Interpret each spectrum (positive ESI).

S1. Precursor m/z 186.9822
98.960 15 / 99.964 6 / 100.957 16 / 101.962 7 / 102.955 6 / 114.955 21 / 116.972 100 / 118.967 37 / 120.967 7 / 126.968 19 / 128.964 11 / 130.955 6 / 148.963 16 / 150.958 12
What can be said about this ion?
Reads as inorganic or metal-containing ion. tR 11.6 min.

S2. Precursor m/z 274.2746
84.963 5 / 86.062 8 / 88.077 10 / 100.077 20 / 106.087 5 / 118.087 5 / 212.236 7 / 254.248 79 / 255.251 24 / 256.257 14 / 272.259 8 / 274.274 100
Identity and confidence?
The ion is C16H36NO2+. tR 5.4 min.

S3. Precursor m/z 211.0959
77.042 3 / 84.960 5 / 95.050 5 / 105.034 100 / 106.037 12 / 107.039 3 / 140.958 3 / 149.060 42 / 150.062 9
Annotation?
Tentatively 2-(2-Hydroxyethoxy)ethyl benzoate, O=C(OCCOCCO)c1ccccc1 or a related isomer (C11H14O4, [M+H]+). Likely class: Benzene and substituted derivatives. tR 4.6 min.
Chance of each structure for C11H14O4 [M+H]+: 2-(2-Hydroxyethoxy)ethyl benzoate, O=C(OCCOCCO)c1ccccc1 44%; something else 56%
Assigned peaks: 95.050 C6H7O+; 105.034 C7H5O+; 149.060 C9H9O2+

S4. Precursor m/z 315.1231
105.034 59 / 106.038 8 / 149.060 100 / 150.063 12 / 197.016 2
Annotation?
[M+H]+ of C18H18O5; best candidate, uncertain: Diethylene glycol dibenzoate, O=C(OCCOCCOC(=O)c1ccccc1)c1ccccc1. tR 4.8 min.
Chance of each structure for C18H18O5 [M+H]+: Diethylene glycol dibenzoate, O=C(OCCOCCOC(=O)c1ccccc1)c1ccccc1 67%; something else 33%
Assigned peaks: 105.034 C7H5O+; 149.060 C9H9O2+

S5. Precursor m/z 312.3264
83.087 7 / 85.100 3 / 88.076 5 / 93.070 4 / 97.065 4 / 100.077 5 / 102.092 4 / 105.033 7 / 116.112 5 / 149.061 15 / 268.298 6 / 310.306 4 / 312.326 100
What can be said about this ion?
The ion is C20H42NO+. This scan alone may not settle the call. tR 9.2 min.

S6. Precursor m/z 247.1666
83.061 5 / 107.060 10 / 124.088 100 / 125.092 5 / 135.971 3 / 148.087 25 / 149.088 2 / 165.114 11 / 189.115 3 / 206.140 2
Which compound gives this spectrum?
Best ion formula, uncertain: C12H19N6+. tR 11.4 min.
Assigned peaks: 83.061 C4H7N2+; 107.060 C6H7N2+; 124.088 C6H10N3+; 148.087 C8H10N3+; 165.114 C8H13N4+

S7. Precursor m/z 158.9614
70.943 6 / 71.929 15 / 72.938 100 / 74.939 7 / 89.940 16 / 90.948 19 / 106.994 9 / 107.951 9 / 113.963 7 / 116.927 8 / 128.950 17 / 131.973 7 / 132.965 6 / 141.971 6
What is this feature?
Reads as inorganic or metal-containing ion. tR 12.4 min.

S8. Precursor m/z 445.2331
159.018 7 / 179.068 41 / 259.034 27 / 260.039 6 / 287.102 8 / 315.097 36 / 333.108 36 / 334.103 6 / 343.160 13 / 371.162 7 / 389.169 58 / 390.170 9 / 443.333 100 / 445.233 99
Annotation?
Best ion formula, uncertain: C20H39NaO7P+. tR 7.5 min.
Assigned peaks: 159.018 C4H9NaO3P+; 179.068 C8H12NaO3+; 259.034 C8H13NaO6P+; 287.102 C11H21NaO5P+; 315.097 C12H21NaO6P+; 333.108 C12H23NaO7P+; 371.162 C16H29NaO6P+; 389.169 C16H31NaO7P+; 445.233 C20H39NaO7P+ (precursor)

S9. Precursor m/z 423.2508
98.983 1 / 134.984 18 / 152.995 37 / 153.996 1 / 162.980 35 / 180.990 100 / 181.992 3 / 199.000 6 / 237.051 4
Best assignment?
[M+H]+ of C20H39O7P; best candidate, uncertain: dibutyl 2-dibutoxyphosphorylbutanedioate, CCCCOC(=O)CC(C(=O)OCCCC)P(=O)(OCCCC)OCCCC. Likely class: Organic phosphonic acids and derivatives. tR 7.5 min.
Chance of each structure for C20H39O7P [M+H]+: dibutyl 2-dibutoxyphosphorylbutanedioate, CCCCOC(=O)CC(C(=O)OCCCC)P(=O)(OCCCC)OCCCC 64%; something else 36%
Assigned peaks: 134.984 C3H4O4P+; 152.995 C3H6O5P+; 162.980 C4H4O5P+; 180.990 C4H6O6P+; 199.000 C4H8O7P+; 237.051 C8H14O6P+

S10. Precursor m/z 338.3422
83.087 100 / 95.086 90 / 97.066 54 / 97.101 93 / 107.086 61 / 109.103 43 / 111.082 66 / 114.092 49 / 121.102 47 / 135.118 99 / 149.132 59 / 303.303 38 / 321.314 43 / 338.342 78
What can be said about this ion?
C22H44NO+; most likely C22H43NO as [M+H]+. No structure assigned. Likely class: Fatty Acyls. tR 9.7 min.
Assigned peaks: 83.087 C6H11+; 95.086 C7H11+; 97.066 C6H9O+; 97.101 C7H13+; 107.086 C8H11+; 109.103 C8H13+; 111.082 C7H11O+; 114.092 C6H12NO+; 121.102 C9H13+; 135.118 C10H15+; 149.132 C11H17+; 303.303 C22H39+; 321.314 C22H41O+; 338.342 C22H44NO+ (precursor)

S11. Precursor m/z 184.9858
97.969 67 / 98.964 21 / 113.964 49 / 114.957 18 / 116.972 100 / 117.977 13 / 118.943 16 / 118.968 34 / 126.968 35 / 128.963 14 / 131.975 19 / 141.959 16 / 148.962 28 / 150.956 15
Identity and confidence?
Reads as inorganic or metal-containing ion. tR 12.2 min.

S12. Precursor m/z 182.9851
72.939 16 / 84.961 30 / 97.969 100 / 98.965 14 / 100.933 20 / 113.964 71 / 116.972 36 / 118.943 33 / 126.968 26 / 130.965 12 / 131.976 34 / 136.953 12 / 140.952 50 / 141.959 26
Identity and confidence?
Reads as inorganic or metal-containing ion. tR 12.3 min.

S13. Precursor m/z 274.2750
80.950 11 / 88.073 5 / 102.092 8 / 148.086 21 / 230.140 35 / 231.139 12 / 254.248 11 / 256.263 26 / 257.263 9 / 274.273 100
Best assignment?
Best ion formula, uncertain: C16H36NO2+. tR 12.1 min.

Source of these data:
Mass spectrometer: maXis
Material: swab
Dataset: International Space Station Swab Testing - Maxis
Tags: International Space Station, ISS, Swabs, Test
